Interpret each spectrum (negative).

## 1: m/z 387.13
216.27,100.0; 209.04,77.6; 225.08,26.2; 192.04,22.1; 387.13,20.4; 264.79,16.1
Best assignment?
Best ion formula, uncertain: C17H23O10-.

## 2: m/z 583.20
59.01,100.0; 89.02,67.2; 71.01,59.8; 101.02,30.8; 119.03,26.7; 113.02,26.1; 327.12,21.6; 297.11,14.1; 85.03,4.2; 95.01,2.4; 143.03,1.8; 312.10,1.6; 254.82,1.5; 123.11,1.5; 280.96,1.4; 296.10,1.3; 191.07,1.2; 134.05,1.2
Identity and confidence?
Ion C27H35O14-, likely [M+HCOO]- of C26H34O12; structure open.

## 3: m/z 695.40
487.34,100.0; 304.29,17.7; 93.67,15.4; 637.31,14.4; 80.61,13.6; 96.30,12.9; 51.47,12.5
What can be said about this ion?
Best ion formula, uncertain: C37H59O12-.

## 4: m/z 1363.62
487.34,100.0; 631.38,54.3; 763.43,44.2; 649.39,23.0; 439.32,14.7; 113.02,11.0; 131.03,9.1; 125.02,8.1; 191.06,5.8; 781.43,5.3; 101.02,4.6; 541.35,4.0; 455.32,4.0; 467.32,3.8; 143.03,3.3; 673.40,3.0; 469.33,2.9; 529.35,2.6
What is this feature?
[M+HCOO]- of C63H98O29: Tubeimoside I, CC1OC2OC3C(OCC(O)C3O)OC(=O)C34CCC(C)(C)CC3C3=CCC5C6(C)CC(O)C(OC7OC(CO)C(O)C(O)C7OC7OCC(OC(=O)CC(C)(O)CC(=O)OC1C(OC1OCC(O)C(O)C1O)C2O)C(O)C7O)C(C)(CO)C6CCC5(C)C3(C)CC4, or an isomer much like it.

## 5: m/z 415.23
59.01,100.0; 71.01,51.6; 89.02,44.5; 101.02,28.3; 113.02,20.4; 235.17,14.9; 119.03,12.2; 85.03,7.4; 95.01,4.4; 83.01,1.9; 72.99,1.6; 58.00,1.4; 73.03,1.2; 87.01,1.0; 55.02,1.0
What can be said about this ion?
Ion C21H35O8-, likely [M-H]- of C21H36O8; structure open.

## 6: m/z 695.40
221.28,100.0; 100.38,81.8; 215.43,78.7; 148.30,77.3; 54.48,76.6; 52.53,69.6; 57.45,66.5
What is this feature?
The ion is C37H59O12-. A better scan would help confirm this.

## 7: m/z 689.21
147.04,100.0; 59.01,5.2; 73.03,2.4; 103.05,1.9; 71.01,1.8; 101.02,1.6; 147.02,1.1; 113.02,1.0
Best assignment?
The ion is C33H37O16-. A better scan would help confirm this.

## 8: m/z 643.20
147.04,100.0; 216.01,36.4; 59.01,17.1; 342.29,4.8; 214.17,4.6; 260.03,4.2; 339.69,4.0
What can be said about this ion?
Best ion formula, uncertain: C32H35O14-. This ion alone may not settle the call.
